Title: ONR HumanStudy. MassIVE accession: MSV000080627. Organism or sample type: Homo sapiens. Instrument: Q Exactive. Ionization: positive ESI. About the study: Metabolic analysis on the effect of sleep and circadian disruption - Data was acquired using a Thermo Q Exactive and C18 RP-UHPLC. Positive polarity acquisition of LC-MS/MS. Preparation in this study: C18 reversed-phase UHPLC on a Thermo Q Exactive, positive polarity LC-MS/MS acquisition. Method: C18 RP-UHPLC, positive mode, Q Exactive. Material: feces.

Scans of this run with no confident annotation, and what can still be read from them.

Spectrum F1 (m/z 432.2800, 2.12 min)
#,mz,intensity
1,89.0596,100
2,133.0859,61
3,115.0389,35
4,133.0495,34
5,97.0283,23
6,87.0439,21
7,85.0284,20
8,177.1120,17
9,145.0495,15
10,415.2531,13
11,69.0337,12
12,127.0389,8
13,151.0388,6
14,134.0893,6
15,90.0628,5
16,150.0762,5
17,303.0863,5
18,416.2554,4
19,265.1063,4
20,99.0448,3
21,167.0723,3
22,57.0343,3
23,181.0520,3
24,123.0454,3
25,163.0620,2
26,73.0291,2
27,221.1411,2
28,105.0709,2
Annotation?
[M+NH4]+ of C18H38O10; best candidate, uncertain: Nonaethylene glycol, OCCOCCOCCOCCOCCOCCOCCOCCOCCO. Estimated probability 0.68.
Annotated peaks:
m/z 415.2531 C18H39O10+ (loss of NH3)
m/z 177.1120 C8H17O4+
m/z 151.0388 C8H7O3+
m/z 150.0762 C5H12NO4+
m/z 145.0495 C6H9O4+
m/z 133.0859 C6H13O3+
m/z 133.0495 C5H9O4+
m/z 127.0389 C6H7O3+
m/z 115.0389 C5H7O3+
m/z 97.0283 C5H5O2+
m/z 89.0596 C4H9O2+
m/z 87.0439 C4H7O2+
m/z 85.0284 C4H5O2+
m/z 69.0337 C4H5O+
Candidates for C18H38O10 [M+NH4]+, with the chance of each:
Nonaethylene glycol, OCCOCCOCCOCCOCCOCCOCCOCCOCCO, p=68%
none of these, p=32%

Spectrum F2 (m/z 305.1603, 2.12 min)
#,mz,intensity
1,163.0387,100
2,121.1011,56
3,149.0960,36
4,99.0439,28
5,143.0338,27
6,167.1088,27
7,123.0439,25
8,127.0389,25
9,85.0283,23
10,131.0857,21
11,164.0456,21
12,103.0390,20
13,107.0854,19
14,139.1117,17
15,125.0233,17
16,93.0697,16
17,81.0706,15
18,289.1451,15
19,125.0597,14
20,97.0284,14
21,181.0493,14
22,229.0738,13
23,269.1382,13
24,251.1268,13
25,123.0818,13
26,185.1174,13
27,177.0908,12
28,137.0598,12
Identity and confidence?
Tentative composition C14H25O7+. This ion alone may not settle the call. Estimated probability 0.72.
Annotated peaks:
m/z 269.1382 C14H21O5+ (loss of 2 H2O)
m/z 251.1268 C14H19O4+ (loss of 3 H2O)
m/z 185.1174 C10H17O3+
m/z 177.0908 C11H13O2+
m/z 163.0387 C9H7O3+
m/z 143.0338 C6H7O4+
m/z 139.1117 C9H15O+
m/z 137.0598 C8H9O2+
m/z 131.0857 C10H11+
m/z 127.0389 C6H7O3+
m/z 125.0597 C7H9O2+
m/z 125.0233 C6H5O3+
m/z 123.0439 C7H7O2+
m/z 107.0854 C8H11+
m/z 103.0390 C4H7O3+
m/z 99.0439 C5H7O2+
m/z 97.0284 C5H5O2+
m/z 93.0697 C7H9+
m/z 85.0283 C4H5O2+
m/z 81.0706 C6H9+

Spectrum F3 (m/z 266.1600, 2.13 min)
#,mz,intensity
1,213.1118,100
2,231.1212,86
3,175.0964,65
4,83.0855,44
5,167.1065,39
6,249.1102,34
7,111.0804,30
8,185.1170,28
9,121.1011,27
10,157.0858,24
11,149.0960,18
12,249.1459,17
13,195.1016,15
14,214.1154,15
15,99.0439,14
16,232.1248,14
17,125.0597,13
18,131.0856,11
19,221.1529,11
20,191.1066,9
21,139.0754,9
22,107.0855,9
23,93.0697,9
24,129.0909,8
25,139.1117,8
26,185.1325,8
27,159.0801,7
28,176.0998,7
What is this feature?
Tentatively the lipid MG 8:1;O2 (C11H20O6, [M+NH4]+). Estimated probability 0.78.
Annotated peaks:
m/z 231.1212 C11H19O5+ (loss of H2O + NH3)
m/z 213.1118 C11H17O4+ (loss of 2 H2O + NH3)
m/z 195.1016 C11H15O3+ (loss of H9NO3)
m/z 185.1170 C10H17O3+ (loss of CH7NO3)
m/z 175.0964 C8H15O4+ (loss of C3H9NO2)
m/z 167.1065 C10H15O2+ (loss of CH9NO4)
m/z 157.0858 C8H13O3+
m/z 139.1117 C9H15O+
m/z 139.0754 C8H11O2+
m/z 131.0856 C10H11+
m/z 129.0909 C7H13O2+
m/z 125.0597 C7H9O2+
m/z 111.0804 C7H11O+
m/z 107.0855 C8H11+
m/z 99.0439 C5H7O2+
m/z 93.0697 C7H9+
m/z 83.0855 C6H11+

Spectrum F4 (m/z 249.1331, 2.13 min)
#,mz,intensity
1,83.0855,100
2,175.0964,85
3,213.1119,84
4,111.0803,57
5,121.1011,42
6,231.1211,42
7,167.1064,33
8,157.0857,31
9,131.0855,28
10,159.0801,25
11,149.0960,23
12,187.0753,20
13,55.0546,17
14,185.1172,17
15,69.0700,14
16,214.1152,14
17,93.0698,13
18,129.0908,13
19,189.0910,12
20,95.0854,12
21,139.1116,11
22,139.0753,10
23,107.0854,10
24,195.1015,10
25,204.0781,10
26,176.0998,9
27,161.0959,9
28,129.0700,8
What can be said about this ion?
Tentatively the lipid MG 8:1;O2 (C11H20O6, [M+H]+). Estimated probability 0.56.
Annotated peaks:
m/z 231.1211 C11H19O5+ (loss of H2O)
m/z 213.1119 C11H17O4+ (loss of 2 H2O)
m/z 195.1015 C11H15O3+ (loss of 3 H2O)
m/z 185.1172 C10H17O3+ (loss of CH2O2 + H2O)
m/z 175.0964 C8H15O4+ (loss of C3H6O2)
m/z 167.1064 C10H15O2+ (loss of CH6O4)
m/z 159.0801 C11H11O+ (loss of H10O5)
m/z 157.0857 C8H13O3+ (loss of C3H8O3)
m/z 139.1116 C9H15O+
m/z 139.0753 C8H11O2+
m/z 131.0855 C10H11+
m/z 129.0908 C7H13O2+
m/z 129.0700 C10H9+
m/z 111.0803 C7H11O+
m/z 107.0854 C8H11+
m/z 95.0854 C7H11+
m/z 93.0698 C7H9+
m/z 83.0855 C6H11+
m/z 69.0700 C5H9+
m/z 55.0546 C4H7+

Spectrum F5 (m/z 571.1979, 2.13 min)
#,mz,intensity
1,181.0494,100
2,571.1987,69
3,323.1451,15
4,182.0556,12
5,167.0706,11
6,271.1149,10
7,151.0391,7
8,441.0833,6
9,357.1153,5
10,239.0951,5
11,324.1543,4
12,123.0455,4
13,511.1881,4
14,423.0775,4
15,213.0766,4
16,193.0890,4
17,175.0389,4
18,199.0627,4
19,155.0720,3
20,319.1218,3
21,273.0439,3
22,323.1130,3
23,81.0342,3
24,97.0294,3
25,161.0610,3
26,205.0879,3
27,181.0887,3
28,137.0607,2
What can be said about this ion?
Tentative composition C26H35O14+. Estimated probability 0.54.
Annotated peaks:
m/z 571.1987 C26H35O14+ precursor
m/z 357.1153 C16H21O9+
m/z 181.0494 C9H9O4+
m/z 167.0706 C9H11O3+
m/z 151.0391 C8H7O3+

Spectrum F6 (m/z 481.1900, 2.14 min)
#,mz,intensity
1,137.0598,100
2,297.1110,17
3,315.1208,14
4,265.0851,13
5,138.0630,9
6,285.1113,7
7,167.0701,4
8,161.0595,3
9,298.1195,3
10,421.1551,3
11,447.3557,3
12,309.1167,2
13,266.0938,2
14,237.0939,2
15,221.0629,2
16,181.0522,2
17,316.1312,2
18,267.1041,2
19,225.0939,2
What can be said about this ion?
Tentative composition C27H29O8+. Estimated probability 0.86.
Annotated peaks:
m/z 315.1208 C18H19O5+
m/z 297.1110 C18H17O4+
m/z 285.1113 C17H17O4+
m/z 265.0851 C17H13O3+
m/z 137.0598 C8H9O2+

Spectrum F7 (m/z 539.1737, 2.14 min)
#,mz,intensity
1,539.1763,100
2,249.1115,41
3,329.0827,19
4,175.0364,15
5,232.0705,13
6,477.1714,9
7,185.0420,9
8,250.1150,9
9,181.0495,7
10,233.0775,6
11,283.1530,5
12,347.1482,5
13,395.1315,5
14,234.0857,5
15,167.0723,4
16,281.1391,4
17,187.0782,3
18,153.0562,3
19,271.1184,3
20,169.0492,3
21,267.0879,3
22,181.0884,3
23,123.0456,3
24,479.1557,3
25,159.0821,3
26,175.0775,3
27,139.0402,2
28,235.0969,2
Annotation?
The ion is C25H31O13+. A better scan would help confirm this.

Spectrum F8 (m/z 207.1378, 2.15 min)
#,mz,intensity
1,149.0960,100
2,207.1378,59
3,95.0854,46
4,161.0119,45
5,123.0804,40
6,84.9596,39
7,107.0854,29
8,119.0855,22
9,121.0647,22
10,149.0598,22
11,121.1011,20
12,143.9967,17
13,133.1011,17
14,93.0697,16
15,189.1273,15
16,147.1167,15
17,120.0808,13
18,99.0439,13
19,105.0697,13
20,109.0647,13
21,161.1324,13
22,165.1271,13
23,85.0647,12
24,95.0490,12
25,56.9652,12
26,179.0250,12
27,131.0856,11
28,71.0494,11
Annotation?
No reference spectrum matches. No formula scored well. Mass differences fit H2O to 189.1273, C2H2O to 165.1271, CH2O2 to 161.1324, C2H4O2 to 147.1167. Small ions: 161.1324 C12H17+, 147.1167 C11H15+, 133.1011 C10H13+, 131.0856 C10H11+, 119.0855 C9H11+, 107.0854 C8H11+, 105.0697 C8H9+, 95.0854 C7H11+, 93.0697 C7H9+.

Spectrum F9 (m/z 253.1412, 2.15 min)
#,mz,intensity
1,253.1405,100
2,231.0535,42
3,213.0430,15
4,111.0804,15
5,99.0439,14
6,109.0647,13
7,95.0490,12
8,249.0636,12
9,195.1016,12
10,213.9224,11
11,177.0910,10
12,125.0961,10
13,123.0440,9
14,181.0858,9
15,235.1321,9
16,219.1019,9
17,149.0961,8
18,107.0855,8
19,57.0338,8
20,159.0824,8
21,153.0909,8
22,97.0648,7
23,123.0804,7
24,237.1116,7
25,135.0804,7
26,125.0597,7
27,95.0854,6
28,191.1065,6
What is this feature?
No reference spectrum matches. No formula scored well. Mass differences fit H2O to 235.1321. Small ions: 107.0855 C8H11+, 95.0854 C7H11+, 57.0338 C3H5O+.

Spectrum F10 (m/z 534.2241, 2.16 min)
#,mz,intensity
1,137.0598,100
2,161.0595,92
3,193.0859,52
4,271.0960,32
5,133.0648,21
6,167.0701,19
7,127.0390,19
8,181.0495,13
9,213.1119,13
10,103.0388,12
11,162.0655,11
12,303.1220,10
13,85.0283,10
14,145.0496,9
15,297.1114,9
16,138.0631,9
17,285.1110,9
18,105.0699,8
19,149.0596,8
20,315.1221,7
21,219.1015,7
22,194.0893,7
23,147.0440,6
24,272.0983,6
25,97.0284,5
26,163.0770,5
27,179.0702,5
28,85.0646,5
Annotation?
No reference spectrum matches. No formula scored well. Small ions: 105.0699 C8H9+, 103.0388 C4H7O3+, 85.0283 C4H5O2+.

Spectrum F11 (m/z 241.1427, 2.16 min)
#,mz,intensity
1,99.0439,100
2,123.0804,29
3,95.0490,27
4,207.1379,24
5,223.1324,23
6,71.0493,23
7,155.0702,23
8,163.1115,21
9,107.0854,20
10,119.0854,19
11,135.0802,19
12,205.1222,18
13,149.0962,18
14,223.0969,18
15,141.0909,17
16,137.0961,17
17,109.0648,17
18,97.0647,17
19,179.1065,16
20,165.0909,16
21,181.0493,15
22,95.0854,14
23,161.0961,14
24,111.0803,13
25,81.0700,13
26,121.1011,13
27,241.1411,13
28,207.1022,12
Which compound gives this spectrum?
Ion C13H21O4+, likely [M+H]+ of C13H20O4; structure open. Estimated probability 0.81.
Annotated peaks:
m/z 241.1411 C13H21O4+ precursor
m/z 223.1324 C13H19O3+ (loss of H2O)
m/z 207.1022 C12H15O3+ (loss of CH6O)
m/z 205.1222 C13H17O2+ (loss of 2 H2O)
m/z 179.1065 C11H15O2+ (loss of C2H6O2)
m/z 165.0909 C10H13O2+ (loss of C3H8O2)
m/z 163.1115 C11H15O+ (loss of C2H6O3)
m/z 161.0961 C11H13O+ (loss of C2H8O3)
m/z 155.0702 C8H11O3+ (loss of C5H10O)
m/z 141.0909 C8H13O2+
m/z 137.0961 C9H13O+
m/z 119.0854 C9H11+
m/z 111.0803 C7H11O+
m/z 109.0648 C7H9O+
m/z 107.0854 C8H11+
m/z 99.0439 C5H7O2+
m/z 97.0647 C6H9O+
m/z 95.0854 C7H11+
m/z 95.0490 C6H7O+
m/z 81.0700 C6H9+
m/z 71.0493 C4H7O+

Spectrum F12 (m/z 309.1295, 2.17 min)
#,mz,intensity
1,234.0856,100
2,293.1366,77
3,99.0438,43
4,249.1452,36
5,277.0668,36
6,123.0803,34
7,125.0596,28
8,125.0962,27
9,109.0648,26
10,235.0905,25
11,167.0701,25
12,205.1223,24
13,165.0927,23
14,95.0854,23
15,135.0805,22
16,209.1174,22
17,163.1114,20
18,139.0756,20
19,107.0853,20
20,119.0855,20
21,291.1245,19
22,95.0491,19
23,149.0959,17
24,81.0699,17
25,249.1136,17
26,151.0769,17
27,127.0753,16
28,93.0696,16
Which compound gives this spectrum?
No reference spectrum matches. No formula scored well. Small ions: 119.0855 C9H11+, 107.0853 C8H11+, 95.0854 C7H11+, 81.0699 C6H9+.

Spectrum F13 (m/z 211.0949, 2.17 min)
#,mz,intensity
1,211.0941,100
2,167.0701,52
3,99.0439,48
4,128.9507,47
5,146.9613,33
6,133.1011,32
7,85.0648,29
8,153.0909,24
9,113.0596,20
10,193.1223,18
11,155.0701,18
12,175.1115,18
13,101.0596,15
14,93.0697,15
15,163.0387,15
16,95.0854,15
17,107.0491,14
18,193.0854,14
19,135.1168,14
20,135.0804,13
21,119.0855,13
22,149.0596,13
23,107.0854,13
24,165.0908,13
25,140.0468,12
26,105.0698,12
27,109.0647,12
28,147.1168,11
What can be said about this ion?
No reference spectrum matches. No formula scored well. Mass differences fit H2O to 193.0854, CH2O2 to 165.0908. Small ions: 135.1168 C10H15+, 133.1011 C10H13+, 119.0855 C9H11+, 107.0854 C8H11+, 105.0698 C8H9+, 95.0854 C7H11+, 93.0697 C7H9+.

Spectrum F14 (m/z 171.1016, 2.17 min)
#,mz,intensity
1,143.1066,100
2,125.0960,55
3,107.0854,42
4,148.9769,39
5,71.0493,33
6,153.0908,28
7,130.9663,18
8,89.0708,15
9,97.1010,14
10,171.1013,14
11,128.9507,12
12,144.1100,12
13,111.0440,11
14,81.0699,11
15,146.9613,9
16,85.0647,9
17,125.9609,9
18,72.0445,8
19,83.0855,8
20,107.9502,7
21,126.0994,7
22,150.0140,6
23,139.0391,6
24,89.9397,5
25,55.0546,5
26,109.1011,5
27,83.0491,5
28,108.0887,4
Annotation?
Ion C9H15O3+, likely [M+H]+ of C9H14O3; structure open. Estimated probability 0.89.
Annotated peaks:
m/z 171.1013 C9H15O3+ precursor
m/z 153.0908 C9H13O2+ (loss of H2O)
m/z 143.1066 C8H15O2+ (loss of CO)
m/z 111.0440 C6H7O2+ (loss of C3H8O)
m/z 109.1011 C8H13+ (loss of CH2O3)
m/z 107.0854 C8H11+ (loss of CH2O2 + H2O)
m/z 97.1010 C7H13+ (loss of C2H2O3)
m/z 85.0647 C5H9O+ (loss of C4H6O2)
m/z 83.0855 C6H11+ (loss of C3H4O3)
m/z 83.0491 C5H7O+ (loss of C4H8O2)
m/z 81.0699 C6H9+ (loss of C3H6O3)
m/z 71.0493 C4H7O+
m/z 55.0546 C4H7+

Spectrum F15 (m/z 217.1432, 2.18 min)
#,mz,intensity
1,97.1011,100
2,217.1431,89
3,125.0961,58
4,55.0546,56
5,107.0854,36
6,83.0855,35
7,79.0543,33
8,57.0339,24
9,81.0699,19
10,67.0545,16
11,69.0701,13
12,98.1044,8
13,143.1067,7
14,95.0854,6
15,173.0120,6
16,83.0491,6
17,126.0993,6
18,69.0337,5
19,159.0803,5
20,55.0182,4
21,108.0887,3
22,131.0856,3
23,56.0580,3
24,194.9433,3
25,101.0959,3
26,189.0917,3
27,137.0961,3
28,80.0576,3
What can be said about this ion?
Tentatively the lipid MG 8:0;O (C11H22O5, [M+H-H2O]+). Estimated probability 0.77.
Annotated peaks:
m/z 217.1431 C11H21O4+ precursor
m/z 143.1067 C8H15O2+ (loss of C3H6O2)
m/z 107.0854 C8H11+
m/z 97.1011 C7H13+
m/z 95.0854 C7H11+
m/z 83.0855 C6H11+
m/z 83.0491 C5H7O+
m/z 81.0699 C6H9+
m/z 79.0543 C6H7+
m/z 69.0701 C5H9+
m/z 69.0337 C4H5O+
m/z 67.0545 C5H7+
m/z 57.0339 C3H5O+
m/z 55.0546 C4H7+

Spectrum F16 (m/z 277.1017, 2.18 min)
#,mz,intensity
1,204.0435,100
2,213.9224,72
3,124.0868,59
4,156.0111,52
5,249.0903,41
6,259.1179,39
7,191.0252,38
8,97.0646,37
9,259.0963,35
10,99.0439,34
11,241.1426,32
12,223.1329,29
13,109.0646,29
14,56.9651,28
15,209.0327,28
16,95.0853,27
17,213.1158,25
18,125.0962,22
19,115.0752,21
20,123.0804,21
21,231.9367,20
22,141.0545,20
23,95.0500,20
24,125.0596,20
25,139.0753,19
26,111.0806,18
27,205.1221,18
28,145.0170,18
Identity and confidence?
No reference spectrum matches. No formula scored well. Small ions: 95.0853 C7H11+, 95.0500 C6H7O+.

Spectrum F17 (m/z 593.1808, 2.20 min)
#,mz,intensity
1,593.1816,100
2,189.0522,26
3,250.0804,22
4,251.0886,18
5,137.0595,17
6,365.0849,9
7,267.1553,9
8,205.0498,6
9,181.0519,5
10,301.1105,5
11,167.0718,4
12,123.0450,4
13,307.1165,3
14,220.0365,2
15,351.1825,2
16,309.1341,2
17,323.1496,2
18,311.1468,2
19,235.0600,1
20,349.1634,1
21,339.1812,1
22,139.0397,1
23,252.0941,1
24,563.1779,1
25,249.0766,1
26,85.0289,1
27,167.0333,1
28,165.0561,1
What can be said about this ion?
Ion C26H34NaO14+, likely [M+Na]+ of C26H34O14; structure open. Estimated probability 0.90.
Annotated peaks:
m/z 593.1816 C26H34NaO14+ precursor
m/z 563.1779 C25H32NaO13+ (loss of CH2O)
m/z 351.1825 C19H27O6+
m/z 339.1812 C18H27O6+
m/z 323.1496 C17H23O6+
m/z 309.1341 C16H21O6+
m/z 301.1105 C10H21O10+
m/z 267.1553 C13H24NaO4+
m/z 251.0886 C11H16NaO5+
m/z 249.0766 C13H13O5+
m/z 235.0600 C12H11O5+
m/z 205.0498 C11H9O4+
m/z 189.0522 C9H10NaO3+
m/z 167.0333 C8H7O4+
m/z 139.0397 C7H7O3+
m/z 137.0595 C8H9O2+
m/z 123.0450 C7H7O2+
m/z 85.0289 C4H5O2+

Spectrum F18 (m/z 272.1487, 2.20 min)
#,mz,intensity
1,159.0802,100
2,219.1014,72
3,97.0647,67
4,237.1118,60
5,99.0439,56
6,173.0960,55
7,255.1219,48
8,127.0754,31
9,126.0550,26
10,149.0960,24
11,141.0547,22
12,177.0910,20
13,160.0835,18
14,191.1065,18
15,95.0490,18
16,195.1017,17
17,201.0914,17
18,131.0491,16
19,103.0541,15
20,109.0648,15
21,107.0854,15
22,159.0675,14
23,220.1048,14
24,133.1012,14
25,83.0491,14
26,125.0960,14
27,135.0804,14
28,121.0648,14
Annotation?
Tentative composition C13H22NO5+. Estimated probability 0.78.
Annotated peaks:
m/z 255.1219 C13H19O5+ (loss of NH3)
m/z 237.1118 C13H17O4+ (loss of H2O + NH3)
m/z 219.1014 C13H15O3+ (loss of 2 H2O + NH3)
m/z 201.0914 C13H13O2+ (loss of H9NO3)
m/z 195.1017 C11H15O3+ (loss of C2H7NO2)
m/z 191.1065 C12H15O2+ (loss of CH7NO3)
m/z 177.0910 C11H13O2+ (loss of C2H9NO3)
m/z 173.0960 C12H13O+ (loss of CH9NO4)
m/z 159.0802 C11H11O+
m/z 141.0547 C7H9O3+
m/z 133.1012 C10H13+
m/z 131.0491 C9H7O+
m/z 127.0754 C7H11O2+
m/z 121.0648 C8H9O+
m/z 109.0648 C7H9O+
m/z 107.0854 C8H11+
m/z 103.0541 C8H7+
m/z 99.0439 C5H7O2+
m/z 97.0647 C6H9O+
m/z 95.0490 C6H7O+
m/z 83.0491 C5H7O+

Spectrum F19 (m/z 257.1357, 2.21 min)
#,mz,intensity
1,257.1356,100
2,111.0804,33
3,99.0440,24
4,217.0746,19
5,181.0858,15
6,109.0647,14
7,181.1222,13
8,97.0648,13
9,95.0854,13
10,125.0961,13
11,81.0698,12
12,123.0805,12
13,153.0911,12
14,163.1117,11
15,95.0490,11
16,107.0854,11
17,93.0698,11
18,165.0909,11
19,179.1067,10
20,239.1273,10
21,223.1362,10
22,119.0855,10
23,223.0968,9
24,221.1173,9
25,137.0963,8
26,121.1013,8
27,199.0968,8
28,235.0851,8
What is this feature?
Ion C11H22NaO5+, likely [M+Na]+ of C11H22O5; structure open. This ion alone may not settle the call. Estimated probability 0.87.
Annotated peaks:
m/z 257.1356 C11H22NaO5+ precursor
m/z 239.1273 C11H20NaO4+ (loss of H2O)
m/z 181.1222 C11H17O2+ (loss of H5NaO3)
m/z 179.1067 C11H15O2+ (loss of H7NaO3)
m/z 165.0909 C10H13O2+ (loss of CH9NaO3)
m/z 163.1117 C11H15O+ (loss of H7NaO4)
m/z 153.0911 C9H13O2+
m/z 137.0963 C9H13O+
m/z 119.0855 C9H11+
m/z 111.0804 C7H11O+
m/z 109.0647 C7H9O+
m/z 107.0854 C8H11+
m/z 99.0440 C5H7O2+
m/z 97.0648 C6H9O+
m/z 95.0854 C7H11+
m/z 95.0490 C6H7O+
m/z 93.0698 C7H9+
m/z 81.0698 C6H9+
